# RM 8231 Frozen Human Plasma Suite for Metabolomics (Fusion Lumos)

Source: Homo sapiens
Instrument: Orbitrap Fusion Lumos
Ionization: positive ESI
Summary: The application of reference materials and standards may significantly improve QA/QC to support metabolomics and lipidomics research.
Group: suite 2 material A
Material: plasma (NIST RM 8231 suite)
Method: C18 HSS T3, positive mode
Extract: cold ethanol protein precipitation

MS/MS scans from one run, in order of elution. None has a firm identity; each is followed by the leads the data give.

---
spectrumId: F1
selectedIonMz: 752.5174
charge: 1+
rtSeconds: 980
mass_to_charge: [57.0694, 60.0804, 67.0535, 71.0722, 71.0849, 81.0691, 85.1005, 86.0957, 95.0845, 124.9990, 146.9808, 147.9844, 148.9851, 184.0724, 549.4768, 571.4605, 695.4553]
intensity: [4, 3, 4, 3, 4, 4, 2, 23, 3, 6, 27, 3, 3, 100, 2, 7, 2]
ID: Ion formula probably C40H76NNaO8P+. Class: Glycerophospholipids. (p = 0.89).
Peak formulas, by exact mass: 57.0694: C4H9+; 86.0957: C5H12N+; 146.9808: C2H5NaO4P+

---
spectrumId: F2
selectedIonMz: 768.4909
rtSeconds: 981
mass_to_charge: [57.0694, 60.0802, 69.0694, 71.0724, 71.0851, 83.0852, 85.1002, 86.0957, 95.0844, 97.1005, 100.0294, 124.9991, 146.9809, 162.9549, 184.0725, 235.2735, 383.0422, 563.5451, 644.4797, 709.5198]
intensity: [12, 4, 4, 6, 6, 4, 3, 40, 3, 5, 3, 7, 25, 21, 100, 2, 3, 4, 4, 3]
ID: Likely formula C40H76NO8P ([M+K]+, ion C40H76KNO8P+). Another ion of the same compound would help confirm this. (p = 0.75).
Peak formulas, by exact mass: 57.0694: C4H9+; 69.0694: C5H9+; 71.0851: C5H11+; 83.0852: C6H11+; 86.0957: C5H12N+; 97.1005: C7H13+; 162.9549: C2H5KO4P+

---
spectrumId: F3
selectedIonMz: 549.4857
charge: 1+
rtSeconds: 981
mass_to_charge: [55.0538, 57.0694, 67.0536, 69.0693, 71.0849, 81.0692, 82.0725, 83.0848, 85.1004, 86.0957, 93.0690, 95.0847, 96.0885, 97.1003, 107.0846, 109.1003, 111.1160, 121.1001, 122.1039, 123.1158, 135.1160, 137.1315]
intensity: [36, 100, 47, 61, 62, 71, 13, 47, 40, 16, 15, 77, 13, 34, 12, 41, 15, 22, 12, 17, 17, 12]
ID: By mass alone: 137.1315 C10H17+, 135.1160 C10H15+, 123.1158 C9H15+, 121.1001 C9H13+, 111.1160 C8H15+, 109.1003 C8H13+, 107.0846 C8H11+, 97.1003 C7H13+, 95.0847 C7H11+, 93.0690 C7H9+, 86.0957 C5H12N+, 85.1004 C6H13+, 83.0848 C6H11+, 81.0692 C6H9+, 71.0849 C5H11+, 69.0693 C5H9+, 67.0536 C5H7+, 57.0694 C4H9+, 55.0538 C4H7+.

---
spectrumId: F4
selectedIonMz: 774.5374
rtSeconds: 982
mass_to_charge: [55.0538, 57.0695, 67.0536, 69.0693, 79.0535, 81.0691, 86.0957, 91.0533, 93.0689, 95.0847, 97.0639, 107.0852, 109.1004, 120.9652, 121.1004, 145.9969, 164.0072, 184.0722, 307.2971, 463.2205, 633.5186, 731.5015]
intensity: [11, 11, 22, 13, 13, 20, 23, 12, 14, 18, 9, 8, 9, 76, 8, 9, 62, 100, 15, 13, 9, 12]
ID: Ion formula probably C43H78NNaO7P+. Class: Glycerophospholipids. (p = 0.59).
Peak formulas, by exact mass: 55.0538: C4H7+; 57.0695: C4H9+; 67.0536: C5H7+; 69.0693: C5H9+; 79.0535: C6H7+; 81.0691: C6H9+; 86.0957: C5H12N+; 91.0533: C7H7+; 93.0689: C7H9+; 95.0847: C7H11+; 97.0639: C6H9O+; 107.0852: C8H11+; 109.1004: C8H13+; 121.1004: C9H13+; 145.9969: C2H6NNaO3P+; 164.0072: C2H8NNaO4P+; 307.2971: C21H39O+

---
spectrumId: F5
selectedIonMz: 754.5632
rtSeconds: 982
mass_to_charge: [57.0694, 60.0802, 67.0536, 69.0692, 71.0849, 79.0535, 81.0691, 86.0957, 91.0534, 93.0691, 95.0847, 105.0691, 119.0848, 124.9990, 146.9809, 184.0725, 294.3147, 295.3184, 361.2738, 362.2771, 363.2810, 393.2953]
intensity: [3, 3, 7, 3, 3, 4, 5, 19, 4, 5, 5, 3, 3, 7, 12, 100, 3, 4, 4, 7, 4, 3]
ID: By mass alone: 93.0691 C7H9+, 86.0957 C5H12N+, 67.0536 C5H7+.

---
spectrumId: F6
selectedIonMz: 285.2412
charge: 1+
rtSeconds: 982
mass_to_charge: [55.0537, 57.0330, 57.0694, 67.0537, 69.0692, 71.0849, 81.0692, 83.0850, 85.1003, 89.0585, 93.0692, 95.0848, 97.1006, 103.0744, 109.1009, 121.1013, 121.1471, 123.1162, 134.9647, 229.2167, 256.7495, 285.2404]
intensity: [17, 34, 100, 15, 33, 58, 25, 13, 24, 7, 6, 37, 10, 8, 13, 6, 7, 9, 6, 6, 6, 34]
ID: Likely formula C17H34O4 ([M+H-H2O]+, ion C17H33O3+). Class: Glycerolipids. (p = 0.86).
Peak formulas, by exact mass: 55.0537: C4H7+; 57.0330: C3H5O+; 57.0694: C4H9+; 67.0537: C5H7+; 69.0692: C5H9+; 71.0849: C5H11+; 81.0692: C6H9+; 83.0850: C6H11+; 85.1003: C6H13+; 93.0692: C7H9+; 95.0848: C7H11+; 97.1006: C7H13+; 103.0744: C5H11O2+; 109.1009: C8H13+; 123.1162: C9H15+; 285.2404: C17H33O3+ (precursor)

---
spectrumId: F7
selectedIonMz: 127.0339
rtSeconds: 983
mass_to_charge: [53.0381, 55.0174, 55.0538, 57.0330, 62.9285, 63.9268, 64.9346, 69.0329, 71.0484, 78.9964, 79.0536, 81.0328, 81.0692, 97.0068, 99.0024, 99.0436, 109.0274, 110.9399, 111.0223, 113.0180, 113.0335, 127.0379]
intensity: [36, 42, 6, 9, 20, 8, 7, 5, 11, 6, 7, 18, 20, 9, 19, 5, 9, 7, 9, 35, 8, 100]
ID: Mass differences fit C2H4 to 99.0024. By mass alone: 71.0484 C4H7O+, 53.0381 C4H5+.

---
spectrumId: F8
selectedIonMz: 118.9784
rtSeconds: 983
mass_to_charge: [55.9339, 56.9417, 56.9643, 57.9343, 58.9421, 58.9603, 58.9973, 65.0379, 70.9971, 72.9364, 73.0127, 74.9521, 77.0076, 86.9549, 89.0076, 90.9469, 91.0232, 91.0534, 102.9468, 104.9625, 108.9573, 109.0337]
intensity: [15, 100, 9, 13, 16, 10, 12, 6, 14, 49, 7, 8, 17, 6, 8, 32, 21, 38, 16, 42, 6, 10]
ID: Reads as inorganic or metal-containing ion. (p = 0.80)
